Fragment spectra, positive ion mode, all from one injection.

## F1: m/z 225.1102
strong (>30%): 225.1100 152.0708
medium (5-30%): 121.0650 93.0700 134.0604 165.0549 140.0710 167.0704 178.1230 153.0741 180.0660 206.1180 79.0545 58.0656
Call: Composition C10H18NaO4+; not identified further. A better scan would help confirm this. RT = 0.8 min

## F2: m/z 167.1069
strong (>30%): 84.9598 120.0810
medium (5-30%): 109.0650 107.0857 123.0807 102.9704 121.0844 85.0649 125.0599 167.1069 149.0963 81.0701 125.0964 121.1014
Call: Mass differences fit C3H6 to 125.0599, C2H4O2 to 107.0857. Fragments with one fitting formula: 149.0963 C10H13O+, 125.0964 C8H13O+, 125.0599 C7H9O2+, 123.0807 C8H11O+, 121.1014 C9H13+, 120.0810 C8H10N+, 109.0650 C7H9O+, 107.0857 C8H11+, 85.0649 C5H9O+, 81.0701 C6H9+. Possible markers: 120.0810 (phenylalanine immonium). Formula: undetermined. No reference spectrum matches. RT = 0.8 min

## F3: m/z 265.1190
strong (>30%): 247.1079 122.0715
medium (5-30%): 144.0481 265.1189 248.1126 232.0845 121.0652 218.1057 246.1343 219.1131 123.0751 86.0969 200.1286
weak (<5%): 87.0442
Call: Composition C13H17N2O4+; not identified further. RT = 0.8 min

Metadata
Organism: Homo sapiens
MS platform: Q Exactive
Study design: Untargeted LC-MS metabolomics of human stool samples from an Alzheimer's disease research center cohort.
Material: stool
Study: U19 Stanford ADRC Samples
Tags: metabolomics, stool samples
Accession: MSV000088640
